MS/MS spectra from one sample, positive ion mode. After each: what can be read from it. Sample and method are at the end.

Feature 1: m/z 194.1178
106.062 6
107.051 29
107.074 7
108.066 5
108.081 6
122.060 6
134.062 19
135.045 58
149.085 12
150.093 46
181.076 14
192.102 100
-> The ion is C11H16NO2+. A better scan would help confirm this. Retention time: 170 s.

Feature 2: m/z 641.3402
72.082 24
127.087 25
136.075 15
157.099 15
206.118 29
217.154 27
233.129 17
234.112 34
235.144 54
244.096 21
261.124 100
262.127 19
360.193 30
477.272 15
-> Low-mass fragments fit 127.087 C6H11N2O+. Retention time: 179 s.

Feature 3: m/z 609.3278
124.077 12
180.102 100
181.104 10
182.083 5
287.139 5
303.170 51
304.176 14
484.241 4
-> Likely formula C33H44N4O7 ([M+H]+, ion C33H45N4O7+). Class: Tetrapyrroles and derivatives. Retention time: 274 s.
Annotated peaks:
- 287.139: C16H19N2O3+
- 182.083: C9H12NO3+
- 180.102: C10H14NO2+
- 124.077: C7H10NO+
Candidates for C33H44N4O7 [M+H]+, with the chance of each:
- 30% CCC1=C(C)C(Cc2[nH]c(Cc3[nH]c(CC4NC(=O)C(C)=C4CCO)c(C)c3CCC(=O)O)c(CCC(=O)O)c2C)NC1=O
- 4% CC=C1C(=O)NC(Cc2[nH]c(Cc3[nH]c(=CC4NC(=O)C(C)C4CC)c(=CO)c3CCC(=O)O)c(CCC(=O)O)c2C)C1C
- 4% CCC1C(=O)NC(Cc2[nH]c(Cc3[nH]c(C=C4NC(=O)C(C)C4CC)c(C)c3CCC(=O)O)c(CCC(=O)O)c2C)C1=CO
- 62% something else

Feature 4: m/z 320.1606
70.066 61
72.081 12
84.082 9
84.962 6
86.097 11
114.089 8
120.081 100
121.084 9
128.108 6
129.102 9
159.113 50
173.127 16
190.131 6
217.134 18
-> [M+H]+ of C16H21N3O4; probably Pro-Phe-Gly, O=C(O)CNC(=O)C(Cc1ccccc1)NC(=O)C1CCCN1 or a near isomer. Class: Polypeptides. Retention time: 164 s.
Annotated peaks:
- 217.134: C13H17N2O+
- 159.113: C7H15N2O2+
- 129.102: C6H13N2O+
- 128.108: C7H14NO+
- 120.081: C8H10N+
- 86.097: C5H12N+
- 72.081: C4H10N+
- 70.066: C4H8N+
Candidates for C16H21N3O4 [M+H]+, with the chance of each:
- 73% Pro-Phe-Gly, O=C(O)CNC(=O)C(Cc1ccccc1)NC(=O)C1CCCN1
- 27% something else

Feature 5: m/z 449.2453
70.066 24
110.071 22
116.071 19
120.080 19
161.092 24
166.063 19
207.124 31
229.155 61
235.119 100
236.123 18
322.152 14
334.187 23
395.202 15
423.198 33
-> Likely magnesium adduct ion: MgC17H37N4O8+. Retention time: 219 s.

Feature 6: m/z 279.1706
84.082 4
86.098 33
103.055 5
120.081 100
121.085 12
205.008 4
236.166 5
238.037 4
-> [M+H]+ of C15H22N2O3; a weak lead is 2-[[(2S)-2-amino-3-phenylpropanoyl]amino]hexanoic acid, CCCCC(NC(=O)C(N)Cc1ccccc1)C(=O)O or something close to it. Class: Carboxylic acids and derivatives. A better scan would help confirm this. Retention time: 192 s.
Annotated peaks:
- 236.166: C14H22NO2+
- 120.081: C8H10N+
- 103.055: C8H7+

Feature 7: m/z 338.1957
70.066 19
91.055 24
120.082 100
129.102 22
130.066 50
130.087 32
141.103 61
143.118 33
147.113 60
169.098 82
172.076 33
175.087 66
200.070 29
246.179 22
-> Low-mass fragments fit 147.113 C6H15N2O2+, 141.103 C7H13N2O+, 130.087 C6H12NO2+, 130.066 C9H8N+, 120.082 C8H10N+, 91.055 C7H7+. Commonly read as 130.066 (indole methylene), 120.082 (phenylalanine immonium), 91.055 (benzyl or tropylium), though other structures fit. Retention time: 173 s.

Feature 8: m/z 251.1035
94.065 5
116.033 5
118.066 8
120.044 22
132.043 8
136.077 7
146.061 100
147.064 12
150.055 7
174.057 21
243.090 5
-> Likely formula C12H14N2O4 ([M+H]+, ion C12H15N2O4+). A better scan would help confirm this. Retention time: 182 s.
Annotated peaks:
- 150.055: C8H8NO2+
- 146.061: C9H8NO+
- 118.066: C8H8N+
- 94.065: C6H8N+
Candidates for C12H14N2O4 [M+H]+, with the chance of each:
- 13% 2-acetamido-4-(2-aminophenyl)-4-oxobutanoic acid, CC(=O)NC(CC(=O)c1ccccc1N)C(=O)O
- 3% 4-(2-acetamidophenyl)-2-amino-4-oxobutanoic acid, CC(=O)Nc1ccccc1C(=O)CC(N)C(=O)O
- 84% something else

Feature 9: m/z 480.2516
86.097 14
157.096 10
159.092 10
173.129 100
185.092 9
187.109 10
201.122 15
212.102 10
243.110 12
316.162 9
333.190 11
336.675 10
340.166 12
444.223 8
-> Low-mass fragments fit 159.092 C10H11N2+, 86.097 C5H12N+. Retention time: 181 s.

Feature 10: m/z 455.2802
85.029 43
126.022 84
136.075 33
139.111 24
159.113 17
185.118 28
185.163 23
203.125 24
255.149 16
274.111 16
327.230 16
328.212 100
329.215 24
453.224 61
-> Low-mass fragments fit 85.029 C4H5O2+. Retention time: 189 s.

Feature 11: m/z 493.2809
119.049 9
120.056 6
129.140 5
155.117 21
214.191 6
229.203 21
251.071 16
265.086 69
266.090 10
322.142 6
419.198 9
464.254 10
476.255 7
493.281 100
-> [M+H]+ of C28H36N4O4; a weak lead is O=C1C2c3cc(ccc3OC2c2ccc(O)cc2)C2CC(O)=NCCCN1CCCCNCCCN2 or something close to it. Retention time: 190 s.
Annotated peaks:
- 493.281: C28H37N4O4+ precursor
- 476.255: C28H34N3O4+
- 464.254: C27H34N3O4+
- 419.198: C25H27N2O4+
- 265.086: C17H13O3+
- 251.071: C16H11O3+
- 229.203: C11H25N4O+
- 214.191: C11H24N3O+
- 155.117: C8H15N2O+
- 129.140: C7H17N2+
- 120.056: C6H6N3+
- 119.049: C8H7O+
Candidates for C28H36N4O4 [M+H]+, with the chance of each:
- 35% O=C1C2c3cc(ccc3OC2c2ccc(O)cc2)C2CC(O)=NCCCN1CCCCNCCCN2
- 12% O=C1CC2NCCCNCCCCN(CCCN1)C(=O)C=Cc1ccc(O)c(c1)Oc1ccc2cc1
- 11% O=C1CC2NCCCNCCCCN(CCCN1)C(=O)C1c3c(cccc32)OC1c1ccc(O)cc1
- 6% O=C1CC2NCCCCNCCCN(CCCN1)C(=O)C1c3cc2ccc3OC1c1ccc(O)cc1
- 36% something else

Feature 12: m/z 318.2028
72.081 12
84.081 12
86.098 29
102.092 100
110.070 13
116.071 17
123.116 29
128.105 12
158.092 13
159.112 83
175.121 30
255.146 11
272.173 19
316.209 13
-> Likely formula C14H27N3O5 ([M+H]+, ion C14H28N3O5+). Class: Carboxylic acids and derivatives. A better scan would help confirm this. Retention time: 164 s.
Annotated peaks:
- 158.092: C6H12N3O2+
- 123.116: C9H15+
- 116.071: C5H10NO2+
- 102.092: C5H12NO+
- 84.081: C5H10N+
- 72.081: C4H10N+
Candidates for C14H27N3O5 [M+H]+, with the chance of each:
- 13% Ser-Val-Leu, CC(C)CC(NC(=O)C(NC(=O)C(N)CO)C(C)C)C(=O)O
- 6% Ser-Val-Ile, CCC(C)C(NC(=O)C(NC(=O)C(N)CO)C(C)C)C(=O)O
- 81% something else

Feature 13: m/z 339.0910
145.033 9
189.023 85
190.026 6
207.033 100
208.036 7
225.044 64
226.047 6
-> Likely siloxane background ion. Retention time: 243 s.

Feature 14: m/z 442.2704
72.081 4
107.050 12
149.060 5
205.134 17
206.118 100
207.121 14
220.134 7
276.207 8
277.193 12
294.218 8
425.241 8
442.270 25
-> Likely formula C25H35N3O4 ([M+H]+, ion C25H36N3O4+). Class: Phenols. Retention time: 194 s.
Annotated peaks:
- 442.270: C25H36N3O4+ precursor
- 294.218: C16H28N3O2+
- 276.207: C16H26N3O+
- 220.134: C13H18NO2+
- 206.118: C12H16NO2+
- 205.134: C12H17N2O+
- 149.060: C9H9O2+
- 107.050: C7H7O+
- 72.081: C4H10N+
Candidates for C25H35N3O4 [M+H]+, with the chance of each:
- 11% NCCCCN(CCCNC(=O)CCc1ccc(O)cc1)C(=O)CCc1ccc(O)cc1 (in silico)
- 5% O=C(CCc1ccc(O)cc1)NCCCCNCCCNC(=O)CCc1ccc(O)cc1 (in silico)
- 84% something else

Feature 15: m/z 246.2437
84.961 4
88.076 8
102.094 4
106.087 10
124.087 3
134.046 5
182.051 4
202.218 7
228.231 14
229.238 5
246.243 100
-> The ion is C14H32NO2+. A better scan would help confirm this. Retention time: 276 s.

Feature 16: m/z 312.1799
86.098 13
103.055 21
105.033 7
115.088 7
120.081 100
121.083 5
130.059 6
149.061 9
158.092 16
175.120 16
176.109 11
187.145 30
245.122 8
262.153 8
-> Low-mass fragments fit 120.081 C8H10N+, 103.055 C8H7+. Commonly read as 120.081 (phenylalanine immonium), though other structures fit. Formula candidates: C16H26NO5+ 0.21. Retention time: 171 s.

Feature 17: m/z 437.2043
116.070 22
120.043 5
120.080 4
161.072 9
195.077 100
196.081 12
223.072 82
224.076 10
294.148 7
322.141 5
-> Ion formula probably C20H29N4O7+. Retention time: 168 s.
Annotated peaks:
- 322.141: C15H20N3O5+
- 223.072: C10H11N2O4+
- 195.077: C9H11N2O3+
- 161.072: C9H9N2O+

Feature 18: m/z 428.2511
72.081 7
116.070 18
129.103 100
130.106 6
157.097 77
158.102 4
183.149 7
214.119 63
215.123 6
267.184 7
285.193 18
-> [M+H]+ of C19H33N5O6; a weak lead is CC(C)C(NC(=O)CN)C(=O)NCC(=O)NC(C(=O)N1CCCC1C(=O)O)C(C)C or something close to it. Class: Polypeptides. Retention time: 172 s.
Annotated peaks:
- 285.193: C13H25N4O3+
- 214.119: C9H16N3O3+
- 183.149: C10H19N2O+
- 157.097: C7H13N2O2+
- 129.103: C6H13N2O+
- 116.070: C5H10NO2+
- 72.081: C4H10N+
Candidates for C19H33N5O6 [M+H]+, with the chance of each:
- 61% CC(C)C(NC(=O)CN)C(=O)NCC(=O)NC(C(=O)N1CCCC1C(=O)O)C(C)C
- 39% something else

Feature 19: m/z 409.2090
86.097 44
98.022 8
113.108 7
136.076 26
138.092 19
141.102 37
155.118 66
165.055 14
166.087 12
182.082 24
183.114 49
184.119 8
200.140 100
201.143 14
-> [M+H]+ of C19H28N4O6; a weak lead is Asn-Leu-Tyr, CC(C)CC(NC(=O)C(N)CC(N)=O)C(=O)NC(Cc1ccc(O)cc1)C(=O)O or something close to it. Class: Polypeptides. Retention time: 168 s.
Annotated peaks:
- 200.140: C9H18N3O2+
- 183.114: C9H15N2O2+
- 182.082: C9H12NO3+
- 166.087: C9H12NO2+
- 165.055: C9H9O3+
- 155.118: C8H15N2O+
- 141.102: C7H13N2O+
- 138.092: C8H12NO+
- 136.076: C8H10NO+
- 113.108: C6H13N2+
- 86.097: C5H12N+
Candidates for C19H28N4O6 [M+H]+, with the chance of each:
- 42% Asn-Leu-Tyr, CC(C)CC(NC(=O)C(N)CC(N)=O)C(=O)NC(Cc1ccc(O)cc1)C(=O)O
- 10% Asn-Ile-Tyr, CCC(C)C(NC(=O)C(N)CC(N)=O)C(=O)NC(Cc1ccc(O)cc1)C(=O)O
- 48% something else

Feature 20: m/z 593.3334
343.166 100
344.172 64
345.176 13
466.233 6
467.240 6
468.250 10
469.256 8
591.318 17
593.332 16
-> Likely formula C33H44N4O6 ([M+H]+, ion C33H45N4O6+). Class: Tetrapyrroles and derivatives. Retention time: 253 s.
Annotated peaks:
- 593.332: C33H45N4O6+ precursor
- 468.250: C26H34N3O5+
- 466.233: C26H32N3O5+
- 343.166: C19H23N2O4+
Candidates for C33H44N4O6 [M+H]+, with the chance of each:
- 12% CCC1=C(C)C(=O)NC1CC1=NC(=Cc2[nH]c(CC3NC(=O)C(CC)C3C)c(C)c2CCC(=O)O)C(CCC(=O)O)=C1C (in silico)
- 4% CCC=C(C)C(Cc1[nH]c(C=C2N=C(CC3NC(=O)C(C)=C3CC)C(C)=C2CCC(=O)O)c(CCC(=O)O)c1C)NC=O
- 84% something else

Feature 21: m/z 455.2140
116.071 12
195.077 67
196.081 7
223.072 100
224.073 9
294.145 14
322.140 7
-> Low-mass fragments fit 116.071 C5H10NO2+. Formula candidates: C20H31N4O8+ 0.12. Retention time: 156 s.

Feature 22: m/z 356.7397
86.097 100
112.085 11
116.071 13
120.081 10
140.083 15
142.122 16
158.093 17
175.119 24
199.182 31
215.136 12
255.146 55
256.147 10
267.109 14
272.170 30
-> Low-mass fragments fit 120.081 C8H10N+, 116.071 C5H10NO2+, 86.097 C5H12N+. Commonly read as 86.097 (leucine or isoleucine immonium), though other structures fit. Retention time: 189 s.

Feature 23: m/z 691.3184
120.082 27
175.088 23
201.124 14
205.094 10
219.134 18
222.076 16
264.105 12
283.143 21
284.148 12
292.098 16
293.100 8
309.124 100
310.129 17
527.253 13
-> Ion formula probably C33H47N4O12+. Retention time: 197 s.
Annotated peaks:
- 309.124: C18H17N2O3+
- 293.100: C10H17N2O8+
- 292.098: C18H14NO3+
- 283.143: C14H21NO5+•
- 222.076: C9H10N4O3+•
- 219.134: C9H19N2O4+
- 205.094: C6H13N4O4+
- 201.124: C9H17N2O3+
- 175.088: C10H11N2O+
- 120.082: C8H10N+

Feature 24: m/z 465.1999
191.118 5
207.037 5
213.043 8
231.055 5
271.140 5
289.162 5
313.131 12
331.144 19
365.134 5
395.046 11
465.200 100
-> Likely formula C24H30N2O6 ([M+Na]+, ion C24H30N2NaO6+). Class: Cinnamic acids and derivatives. Another ion of the same compound would help confirm this. Retention time: 242 s.
Annotated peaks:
- 465.200: C24H30N2NaO6+ precursor
- 331.144: C21H19N2O2+
- 313.131: C19H18N2NaO+
- 231.055: C13H8N2NaO+
- 191.118: C11H15N2O+

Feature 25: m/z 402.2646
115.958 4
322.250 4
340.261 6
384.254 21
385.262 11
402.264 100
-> Ion formula probably C24H36NO4+. A better scan would help confirm this. Retention time: 217 s.
Annotated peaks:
- 402.264: C24H36NO4+ precursor
- 385.262: C24H35NO3+•
- 384.254: C24H34NO3+
- 322.250: C20H34O3+•
Candidates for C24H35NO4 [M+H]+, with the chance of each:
- 12% Aspochalasin D, CC1=CC2C=C(C)C(C)C3C(CC(C)C)N=C(O)C23C(=O)C=CC(O)C(O)CC1
- 4% Aspochalasin S, CC1=CC2C=C(C)C(C)C3C(CC(C)C)NC(=O)C23C(=O)CC(O)C(=O)CCC1
- 3% Aspochalasin P, CC1=CC2C=C(C)C(C)C3C(CC(C)C)NC(=O)C23C(=O)CCC(=O)C(O)CC1
- 81% something else

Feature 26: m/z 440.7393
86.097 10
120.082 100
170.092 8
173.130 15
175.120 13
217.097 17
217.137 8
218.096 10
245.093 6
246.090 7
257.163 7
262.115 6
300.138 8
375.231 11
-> Low-mass fragments fit 120.082 C8H10N+, 86.097 C5H12N+. Commonly read as 120.082 (phenylalanine immonium), though other structures fit. Retention time: 209 s.

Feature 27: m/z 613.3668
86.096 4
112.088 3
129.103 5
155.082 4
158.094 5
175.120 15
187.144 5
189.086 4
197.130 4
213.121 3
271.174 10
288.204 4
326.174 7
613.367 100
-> Ion formula probably C27H49N8O8+. Retention time: 201 s.
Annotated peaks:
- 613.367: C27H49N8O8+ precursor
- 326.174: C16H20N7O+
- 288.204: C12H26N5O3+
- 271.174: C7H23N6O5+
- 197.130: C10H17N2O2+
- 187.144: C9H19N2O2+
- 175.120: C6H15N4O2+
- 155.082: C7H11N2O2+
- 129.103: C6H13N2O+
- 86.096: C5H12N+

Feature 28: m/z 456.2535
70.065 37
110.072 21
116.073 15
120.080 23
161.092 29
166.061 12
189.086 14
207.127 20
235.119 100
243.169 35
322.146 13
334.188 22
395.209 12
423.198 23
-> Low-mass fragments fit 161.092 C6H13N2O3+, 70.065 C4H8N+. Commonly read as 70.065 (proline immonium), though other structures fit. Retention time: 236 s.

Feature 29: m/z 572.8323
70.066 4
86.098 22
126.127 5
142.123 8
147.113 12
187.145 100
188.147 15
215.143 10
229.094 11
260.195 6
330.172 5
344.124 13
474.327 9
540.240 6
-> Low-mass fragments fit 147.113 C6H15N2O2+, 142.123 C8H16NO+. Retention time: 210 s.

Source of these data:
Species: Acinonyx jubatus
MS platform: maXis
This injection: method: C18 UHPLC, maXis Q-TOF, positive mode; treatment: diet transition phase 2; extract: 50% methanol; material: feces
Data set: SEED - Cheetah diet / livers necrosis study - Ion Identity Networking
